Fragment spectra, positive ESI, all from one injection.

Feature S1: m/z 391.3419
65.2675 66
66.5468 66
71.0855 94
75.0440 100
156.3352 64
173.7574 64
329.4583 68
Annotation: Composition C22H47O5+; not identified further. This scan alone may not settle the call. Some main peaks are unassigned, so the spectrum may be mixed. The spectrum may be mixed. tR 5.3 min. CE 23.

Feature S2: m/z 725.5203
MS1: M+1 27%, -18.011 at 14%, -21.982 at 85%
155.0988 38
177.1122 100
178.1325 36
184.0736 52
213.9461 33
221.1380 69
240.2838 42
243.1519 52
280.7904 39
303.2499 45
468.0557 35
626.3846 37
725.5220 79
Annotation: Ion formula probably C38H75N2NaO7P+. This ion alone may not settle the call. tR 5.3 min. CE 23.

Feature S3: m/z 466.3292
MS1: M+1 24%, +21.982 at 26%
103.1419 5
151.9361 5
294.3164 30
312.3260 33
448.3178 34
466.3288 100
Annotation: Ion C23H49NO6P+, likely [M+H]+ of C23H48NO6P; structure open. Class: Glycerophospholipids. (p = 0.85). tR 5.3 min. CE 23.
Assigned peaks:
- 466.3288: precursor
- 448.3178: C23H47NO5P+ loss of H2O
- 312.3260: C20H42NO+

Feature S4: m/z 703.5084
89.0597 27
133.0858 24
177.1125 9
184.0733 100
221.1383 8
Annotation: No annotation. The spectrum may be mixed. tR 5.3 min. CE 23.

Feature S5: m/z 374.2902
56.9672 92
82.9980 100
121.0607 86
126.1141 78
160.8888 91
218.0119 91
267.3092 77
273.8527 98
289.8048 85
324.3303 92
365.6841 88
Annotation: Ion formula probably C20H40NO5+. The spectrum may be mixed. tR 5.3 min. CE 23.

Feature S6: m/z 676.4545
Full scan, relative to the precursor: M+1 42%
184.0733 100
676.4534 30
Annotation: Ion formula probably C35H67NO9P+. (p = 0.74). tR 5.4 min. CE 23.
Assigned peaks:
- 676.4534: precursor
- 184.0733: C5H15NO4P+

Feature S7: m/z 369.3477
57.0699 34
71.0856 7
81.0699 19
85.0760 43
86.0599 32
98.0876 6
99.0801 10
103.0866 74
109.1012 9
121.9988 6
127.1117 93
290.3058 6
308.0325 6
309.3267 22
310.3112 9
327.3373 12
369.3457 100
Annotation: Ion C22H45N2O2+, likely [M+H]+ of C22H44N2O2; structure open. (p = 0.89) The spectrum may be mixed. tR 5.4 min. CE 23.
Assigned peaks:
- 369.3457: precursor
- 327.3373: C20H43N2O+ loss of C2H2O
- 310.3112: C20H40NO+ loss of C2H5NO
- 309.3267: C20H41N2+ loss of C2H4O2
- 127.1117: C8H15O+
- 109.1012: C8H13+
- 103.0866: C4H11N2O+
- 99.0801: C6H11O+
- 86.0599: C4H8NO+
- 85.0760: C4H9N2+
- 81.0699: C6H9+
- 71.0856: C5H11+
- 57.0699: C4H9+
Ranked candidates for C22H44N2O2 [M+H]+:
- CCCCCCCCCCCCCCCCCC(=O)NCCNC(C)=O (in silico) (0.19)
- not listed (0.81)

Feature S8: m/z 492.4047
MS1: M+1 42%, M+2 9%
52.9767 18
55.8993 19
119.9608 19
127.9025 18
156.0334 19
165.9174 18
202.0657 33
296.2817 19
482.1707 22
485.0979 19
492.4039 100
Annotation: Ion formula probably C30H54NO4+. This scan alone may not settle the call. tR 5.4 min. CE 23.

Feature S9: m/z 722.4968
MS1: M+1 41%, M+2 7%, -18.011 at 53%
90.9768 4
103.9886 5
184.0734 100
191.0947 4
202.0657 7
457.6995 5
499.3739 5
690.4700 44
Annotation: Ion formula probably C37H73NO10P+. (p = 0.83). tR 5.4 min. CE 23.
Assigned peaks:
- 690.4700: C36H69NO9P+ loss of CH4O
- 184.0734: C5H15NO4P+

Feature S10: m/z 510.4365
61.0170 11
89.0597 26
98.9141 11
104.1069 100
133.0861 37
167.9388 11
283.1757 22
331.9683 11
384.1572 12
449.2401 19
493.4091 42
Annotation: Ion formula probably C27H60NO7+. (p = 0.63) The spectrum may be mixed. tR 5.4 min. CE 23.
Assigned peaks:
- 493.4091: C27H57O7+ loss of NH3
- 283.1757: C12H27O7+

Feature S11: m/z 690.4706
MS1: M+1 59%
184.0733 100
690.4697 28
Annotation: Probably PS 30:0, C36H70NO10P, as [M+H-H2O]+. This scan alone may not settle the call. (p = 0.77). tR 5.4 min. CE 23.
Assigned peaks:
- 690.4697: precursor
- 184.0733: C5H15NO4P+

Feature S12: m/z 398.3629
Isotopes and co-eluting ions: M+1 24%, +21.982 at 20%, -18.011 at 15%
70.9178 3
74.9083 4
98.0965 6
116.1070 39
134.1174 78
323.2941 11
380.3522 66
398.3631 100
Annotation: Tentatively the lipid FA 18:1 amide of diisopropanolamine (C24H47NO3, [M+H]+). (p = 0.62). tR 5.4 min. CE 23.
Assigned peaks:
- 398.3631: precursor
- 380.3522: C24H46NO2+ loss of H2O
- 323.2941: C21H39O2+ loss of C3H9NO
- 134.1174: C6H16NO2+
- 116.1070: C6H14NO+
- 98.0965: C6H12N+

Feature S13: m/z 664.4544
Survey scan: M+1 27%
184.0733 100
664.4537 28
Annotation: Ion formula probably C34H67NO9P+. (p = 0.73). tR 5.4 min. CE 23.
Assigned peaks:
- 664.4537: precursor
- 184.0733: C5H15NO4P+
Ranked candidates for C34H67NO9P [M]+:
- CCCCCCCCCCCCCCCC(=O)OCCC(COP(=O)(O)OCC[N+](C)(C)C)OC(=O)CCCCCCCC=O (0.14)
- not listed (0.86)

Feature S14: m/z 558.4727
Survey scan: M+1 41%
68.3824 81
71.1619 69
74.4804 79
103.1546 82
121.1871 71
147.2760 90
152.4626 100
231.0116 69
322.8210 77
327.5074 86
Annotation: Composition C32H64NO6+; not identified further. This scan alone may not settle the call. Some main peaks are unassigned, so the spectrum may be mixed. tR 5.4 min. CE 23.

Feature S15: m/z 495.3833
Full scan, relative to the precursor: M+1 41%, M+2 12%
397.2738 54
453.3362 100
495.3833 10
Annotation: Ion formula probably C33H51O3+. (p = 0.51). tR 5.4 min. CE 23.
Assigned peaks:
- 495.3833: precursor
- 453.3362: C30H45O3+ loss of C3H6
- 397.2738: C26H37O3+ loss of C7H14
Ranked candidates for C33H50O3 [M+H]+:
- CC(C)=C1CCC2(C)C1CCC1(C)C2C(=O)C=C2C3CC(C)(C(=O)OC(C)C)CCC3(C)CCC21C (0.11)
- not listed (0.89)

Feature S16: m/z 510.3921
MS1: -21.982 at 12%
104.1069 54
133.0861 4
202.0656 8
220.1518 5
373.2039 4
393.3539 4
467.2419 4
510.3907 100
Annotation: Tentatively the lipid LPC O-18:0 (C26H56NO6P, [M+H]+). (p = 0.63). tR 5.4 min. CE 23.
Assigned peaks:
- 510.3907: precursor
- 104.1069: C5H14NO+

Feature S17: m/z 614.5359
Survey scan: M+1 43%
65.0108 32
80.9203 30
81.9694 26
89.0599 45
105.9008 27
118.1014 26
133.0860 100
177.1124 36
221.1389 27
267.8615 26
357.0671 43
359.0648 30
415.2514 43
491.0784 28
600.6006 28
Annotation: Composition C36H72NO6+; not identified further. This scan alone may not settle the call. Some main peaks are unassigned, so the spectrum may be mixed. tR 5.4 min. CE 23.

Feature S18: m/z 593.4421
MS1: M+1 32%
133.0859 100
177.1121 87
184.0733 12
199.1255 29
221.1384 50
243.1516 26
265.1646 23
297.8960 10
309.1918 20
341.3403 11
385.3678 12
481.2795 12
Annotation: Ranked ion formulas (unconfirmed): C35H61O7+, score 0.52. The first would be C35H60O7 as [M+H]+. If C35H61O7+: fragment formulas: 385.3678 C24H49O3+, 341.3403 C22H45O2+, 265.1646 C12H25O6+. tR 5.4 min. CE 23.

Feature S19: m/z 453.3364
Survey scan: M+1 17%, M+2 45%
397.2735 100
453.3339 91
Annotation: Ion formula probably C30H45O3+. (p = 0.71). tR 5.4 min. CE 23.
Assigned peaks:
- 453.3339: precursor
- 397.2735: C26H37O3+ loss of C4H8

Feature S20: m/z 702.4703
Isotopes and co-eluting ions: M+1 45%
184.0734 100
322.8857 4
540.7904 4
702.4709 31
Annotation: Ion C37H69NO9P+, likely [M+H]+ of C37H68NO9P; structure open. (p = 0.80). tR 5.5 min. CE 23.
Assigned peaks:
- 702.4709: precursor
- 184.0734: C5H15NO4P+

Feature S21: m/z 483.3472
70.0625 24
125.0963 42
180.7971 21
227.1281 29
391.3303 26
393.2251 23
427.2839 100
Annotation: Mass differences fit C4H8 to 427.2839. Ranked ion formulas (unconfirmed): C31H47O4+, score 0.67. The first would be C31H46O4 as [M+H]+. If C31H47O4+: fragments: 427.2839 C27H39O4+, 227.1281 C12H19O4+, 125.0963 C8H13O+. The spectrum may be mixed. tR 5.5 min. CE 23.

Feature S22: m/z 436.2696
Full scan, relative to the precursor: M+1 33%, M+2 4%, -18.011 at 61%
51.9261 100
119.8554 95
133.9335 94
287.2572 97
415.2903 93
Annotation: Ion formula probably C24H38NO6+. This scan alone may not settle the call. tR 5.5 min. CE 23.

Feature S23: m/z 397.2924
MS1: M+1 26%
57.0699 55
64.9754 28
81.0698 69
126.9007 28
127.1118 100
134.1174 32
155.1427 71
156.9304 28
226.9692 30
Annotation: Ion formula probably C23H41O5+. (p = 0.73). tR 5.5 min. CE 23.
Assigned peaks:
- 155.1427: C10H19O+
- 127.1118: C8H15O+
- 81.0698: C6H9+
- 57.0699: C4H9+

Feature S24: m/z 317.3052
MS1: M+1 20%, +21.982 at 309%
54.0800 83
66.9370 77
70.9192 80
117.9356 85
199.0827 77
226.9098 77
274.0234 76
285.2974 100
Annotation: Ion formula probably C19H41O3+. Some main peaks are unassigned, so the spectrum may be mixed. tR 5.5 min. CE 23.

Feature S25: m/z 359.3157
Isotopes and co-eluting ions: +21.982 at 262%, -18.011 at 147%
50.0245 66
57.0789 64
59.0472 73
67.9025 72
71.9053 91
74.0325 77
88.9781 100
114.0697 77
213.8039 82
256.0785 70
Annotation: Ion formula probably C21H43O4+. This scan alone may not settle the call. Some main peaks are unassigned, so the spectrum may be mixed. tR 5.5 min. CE 23.

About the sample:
Source: Homo sapiens
MS platform: Thermo Orbitrap Exploris 240
Study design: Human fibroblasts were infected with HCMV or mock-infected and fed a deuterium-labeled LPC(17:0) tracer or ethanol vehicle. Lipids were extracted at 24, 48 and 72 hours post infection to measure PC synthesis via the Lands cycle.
Material: cultured fibroblast cells
Time: 24 hours post infection
Treatment: HCMV infection (TB40/E-GFP)
Strain: HFF-hTERT fibroblasts
Project: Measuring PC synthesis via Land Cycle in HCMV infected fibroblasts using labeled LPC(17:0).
